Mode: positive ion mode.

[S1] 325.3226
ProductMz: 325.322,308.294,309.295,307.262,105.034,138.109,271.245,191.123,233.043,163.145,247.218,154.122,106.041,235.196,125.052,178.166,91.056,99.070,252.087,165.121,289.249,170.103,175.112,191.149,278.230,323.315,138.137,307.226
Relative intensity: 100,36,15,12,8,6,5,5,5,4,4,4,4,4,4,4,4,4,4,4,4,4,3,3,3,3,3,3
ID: Ion formula probably C20H41N2O+. A better scan would help confirm this. Retention time: 323 s.

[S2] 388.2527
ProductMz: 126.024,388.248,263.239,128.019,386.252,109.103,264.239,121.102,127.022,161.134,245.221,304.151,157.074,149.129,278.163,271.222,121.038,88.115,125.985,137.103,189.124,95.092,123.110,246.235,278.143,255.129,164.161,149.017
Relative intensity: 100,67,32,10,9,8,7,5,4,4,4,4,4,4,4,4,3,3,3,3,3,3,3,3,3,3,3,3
ion: C2H8NO3S+,precursor,C18H31O+ loss of C2H7NO3S,-,-,C8H13+,-,C9H13+,C6H7OS+,C9H21S+,-,-,-,-,-,-,-,-,-,-,-,-,-,-,-,-,-,-
ID: Ion formula probably C20H38NO4S+. Likely class: Fatty Acyls. Retention time: 341 s.

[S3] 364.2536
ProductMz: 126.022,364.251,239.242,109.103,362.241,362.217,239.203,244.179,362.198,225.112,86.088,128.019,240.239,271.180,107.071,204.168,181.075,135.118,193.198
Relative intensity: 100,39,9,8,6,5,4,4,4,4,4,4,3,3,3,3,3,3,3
ion: C2H8NO3S+,precursor,-,-,-,-,C15H27O2+ loss of C3H11NO2S,-,-,-,-,-,-,-,-,-,-,-,-
ID: [M+H]+ of C18H37NO4S; a weak lead is Tau-C16:0, CCCCCCCCCCCCCCCC(=O)NCCS(=O)(=O)O or something close to it. Likely class: Fatty Acyls. Retention time: 352 s.
Chance of each structure for C18H37NO4S [M+H]+: Tau-C16:0, CCCCCCCCCCCCCCCC(=O)NCCS(=O)(=O)O: 0.19; not listed: 0.81

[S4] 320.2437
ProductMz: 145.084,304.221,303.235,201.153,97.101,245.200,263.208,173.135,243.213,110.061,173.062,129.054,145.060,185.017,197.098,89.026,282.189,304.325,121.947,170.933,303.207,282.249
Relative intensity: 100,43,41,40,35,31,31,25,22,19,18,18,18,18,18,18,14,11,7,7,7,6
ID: Composition C16H34NO5+; not identified further. A better scan would help confirm this. Retention time: 405 s.

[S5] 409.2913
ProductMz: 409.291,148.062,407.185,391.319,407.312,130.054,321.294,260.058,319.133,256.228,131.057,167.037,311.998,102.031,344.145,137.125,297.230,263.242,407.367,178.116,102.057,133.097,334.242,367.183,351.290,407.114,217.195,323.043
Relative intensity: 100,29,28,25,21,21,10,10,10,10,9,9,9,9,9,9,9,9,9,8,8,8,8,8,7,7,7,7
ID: Composition C22H42NaO5+; not identified further. This ion alone may not settle the call. Retention time: 419 s.

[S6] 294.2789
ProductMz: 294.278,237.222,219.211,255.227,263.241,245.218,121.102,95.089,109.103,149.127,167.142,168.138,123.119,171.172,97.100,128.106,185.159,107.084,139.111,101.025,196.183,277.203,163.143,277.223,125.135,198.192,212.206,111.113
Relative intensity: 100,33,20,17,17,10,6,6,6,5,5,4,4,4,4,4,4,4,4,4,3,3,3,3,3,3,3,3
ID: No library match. No confident formula. Fragments with one fitting formula: 121.102 C9H13+, 97.100 C7H13+. Retention time: 428 s.

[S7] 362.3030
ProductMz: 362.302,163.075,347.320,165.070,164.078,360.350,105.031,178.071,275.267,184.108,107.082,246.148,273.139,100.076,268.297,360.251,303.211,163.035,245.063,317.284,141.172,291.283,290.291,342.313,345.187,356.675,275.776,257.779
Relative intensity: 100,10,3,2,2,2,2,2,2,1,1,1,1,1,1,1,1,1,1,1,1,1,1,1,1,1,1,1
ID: Ion formula probably C23H40NO2+. Retention time: 428 s.

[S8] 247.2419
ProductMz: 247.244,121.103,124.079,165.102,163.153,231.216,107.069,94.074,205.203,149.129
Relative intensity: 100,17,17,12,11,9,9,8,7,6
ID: Ion formula probably C18H31+. Possibly formed in the source. Retention time: 435 s.

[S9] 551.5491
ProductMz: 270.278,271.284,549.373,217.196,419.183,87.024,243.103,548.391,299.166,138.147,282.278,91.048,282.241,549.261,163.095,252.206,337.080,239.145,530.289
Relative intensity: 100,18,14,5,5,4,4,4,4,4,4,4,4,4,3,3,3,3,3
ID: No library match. Ranked ion formulas (unconfirmed): C35H71N2O2+ (59% of fragment height). Retention time: 441 s.

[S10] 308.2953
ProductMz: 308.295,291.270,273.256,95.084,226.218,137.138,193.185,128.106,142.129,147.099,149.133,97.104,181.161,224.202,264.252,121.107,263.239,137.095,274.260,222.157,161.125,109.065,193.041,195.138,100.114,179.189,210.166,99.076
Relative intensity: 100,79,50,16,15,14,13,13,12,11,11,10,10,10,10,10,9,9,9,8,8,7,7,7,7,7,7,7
ion: precursor,C20H35O+ loss of NH3,C20H33+ loss of H2O + NH3,-,C14H28NO+ loss of C6H10,-,-,C7H14NO+ loss of C13H24,-,-,C11H17+ loss of C9H21NO,-,-,C14H26NO+ loss of C6H12,-,-,C18H31O+ loss of C2H7N,C9H13O+ loss of C11H25N,-,-,-,C7H9O+ loss of C13H29N,-,-,C6H14N+,-,-,-
ID: A weak lead: FA 20:2 amide, C20H37NO, [M+H]+. Retention time: 445 s.

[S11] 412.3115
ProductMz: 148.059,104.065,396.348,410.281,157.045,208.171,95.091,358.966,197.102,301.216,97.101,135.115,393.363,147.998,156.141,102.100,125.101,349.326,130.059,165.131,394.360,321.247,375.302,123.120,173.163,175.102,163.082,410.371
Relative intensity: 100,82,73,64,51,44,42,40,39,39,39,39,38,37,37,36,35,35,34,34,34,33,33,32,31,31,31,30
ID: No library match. No confident formula. Mass differences fit C3H9NO2 to 321.247. Fragments with one fitting formula: 97.101 C7H13+. Retention time: 445 s.

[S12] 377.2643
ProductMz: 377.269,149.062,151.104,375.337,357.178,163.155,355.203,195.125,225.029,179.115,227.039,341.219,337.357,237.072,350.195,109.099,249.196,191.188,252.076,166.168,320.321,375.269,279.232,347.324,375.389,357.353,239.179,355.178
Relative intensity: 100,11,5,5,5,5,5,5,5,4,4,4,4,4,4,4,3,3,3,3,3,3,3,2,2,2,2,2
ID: Ion formula probably C21H38NaO4+. This ion alone may not settle the call. Retention time: 463 s.

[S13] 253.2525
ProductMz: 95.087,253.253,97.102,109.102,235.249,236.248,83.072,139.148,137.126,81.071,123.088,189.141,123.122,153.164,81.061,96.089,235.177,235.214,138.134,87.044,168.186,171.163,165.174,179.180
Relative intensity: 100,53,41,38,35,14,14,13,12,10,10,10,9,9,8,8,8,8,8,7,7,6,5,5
ion: C7H11+ loss of C10H22O,precursor,C7H13+ loss of C10H20O,C8H13+ loss of C9H20O,-,-,-,C10H19+ loss of C7H14O,-,C6H9+ loss of C11H24O,-,-,-,C11H21+ loss of C6H12O,-,-,-,-,-,-,-,-,-,C13H23+ loss of C4H10O
ID: Ion formula probably C17H33O+. A better scan would help confirm this. Retention time: 473 s.
Chance of each structure for C17H32O [M+H]+: CC1CCC(C2(O)CC(C)CCC2C(C)C)CC1: 0.13; 4-(4-pentylcyclohexyl)cyclohexan-1-ol, CCCCCC1CCC(C2CCC(O)CC2)CC1: 0.09; CC1CCCC(C2(O)CC(C)CCC2C(C)C)C1: 0.08; 9-Cycloheptadecen-1-ol, OC1CCCCCCCC=CCCCCCCC1: 0.05; not listed: 0.65

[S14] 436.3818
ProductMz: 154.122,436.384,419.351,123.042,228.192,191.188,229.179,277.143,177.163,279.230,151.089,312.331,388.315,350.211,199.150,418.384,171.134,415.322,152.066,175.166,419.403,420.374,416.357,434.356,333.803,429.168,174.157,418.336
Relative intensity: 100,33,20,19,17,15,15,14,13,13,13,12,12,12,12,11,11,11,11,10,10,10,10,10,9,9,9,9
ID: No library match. Ranked ion formulas (unconfirmed): C27H50NO3+ (42% of fragment height). Retention time: 480 s.

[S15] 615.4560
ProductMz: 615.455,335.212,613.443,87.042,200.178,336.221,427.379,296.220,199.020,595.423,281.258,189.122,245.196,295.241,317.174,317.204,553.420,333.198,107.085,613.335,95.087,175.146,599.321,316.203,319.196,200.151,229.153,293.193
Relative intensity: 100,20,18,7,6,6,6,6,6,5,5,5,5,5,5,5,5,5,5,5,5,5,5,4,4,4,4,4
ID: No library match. No confident formula. Fragments with one fitting formula: 95.087 C7H11+. Retention time: 488 s.

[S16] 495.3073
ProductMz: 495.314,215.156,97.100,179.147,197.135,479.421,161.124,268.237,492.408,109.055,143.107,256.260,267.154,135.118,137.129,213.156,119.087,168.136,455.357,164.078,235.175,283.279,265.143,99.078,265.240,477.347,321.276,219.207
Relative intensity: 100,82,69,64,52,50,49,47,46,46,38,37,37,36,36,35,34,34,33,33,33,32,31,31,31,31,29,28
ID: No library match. No confident formula. Fragments with one fitting formula: 135.118 C10H15+, 97.100 C7H13+. Retention time: 508 s.

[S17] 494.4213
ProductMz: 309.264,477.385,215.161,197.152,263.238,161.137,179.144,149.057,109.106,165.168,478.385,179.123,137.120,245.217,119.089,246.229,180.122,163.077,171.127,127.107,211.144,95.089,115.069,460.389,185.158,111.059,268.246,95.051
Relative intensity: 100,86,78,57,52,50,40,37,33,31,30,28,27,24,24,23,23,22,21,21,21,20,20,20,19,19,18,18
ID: Ion formula probably C30H56NO4+. This ion alone may not settle the call. Much of the strong signal is not assigned to this ion. Retention time: 525 s.

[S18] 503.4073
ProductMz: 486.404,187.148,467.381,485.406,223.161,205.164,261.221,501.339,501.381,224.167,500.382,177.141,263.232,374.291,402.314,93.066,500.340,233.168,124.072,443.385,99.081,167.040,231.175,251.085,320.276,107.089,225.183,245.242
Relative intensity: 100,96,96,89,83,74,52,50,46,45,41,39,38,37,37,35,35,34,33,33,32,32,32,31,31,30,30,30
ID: Ion formula probably C32H55O4+. Much of the strong signal is not assigned to this ion. Retention time: 531 s.

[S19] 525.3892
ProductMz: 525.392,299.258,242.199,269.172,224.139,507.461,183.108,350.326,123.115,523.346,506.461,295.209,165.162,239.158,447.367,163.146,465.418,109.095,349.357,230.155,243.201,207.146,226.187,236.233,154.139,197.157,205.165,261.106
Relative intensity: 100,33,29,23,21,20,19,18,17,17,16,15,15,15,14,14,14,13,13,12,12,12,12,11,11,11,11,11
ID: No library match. Ranked ion formulas (unconfirmed): C29H53N2O6+ (66% of fragment height). Mass differences fit C6H8O6 to 349.357. Retention time: 536 s.

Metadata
Source: Homo sapiens
MS platform: maXis
Study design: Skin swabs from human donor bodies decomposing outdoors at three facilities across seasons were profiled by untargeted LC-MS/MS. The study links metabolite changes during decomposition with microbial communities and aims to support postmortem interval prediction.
Extract: 80% methanol
Material: skin swab
Clinical group: deceased
Method: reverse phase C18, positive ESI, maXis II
Treatment: decomposition of donor body outdoors
Data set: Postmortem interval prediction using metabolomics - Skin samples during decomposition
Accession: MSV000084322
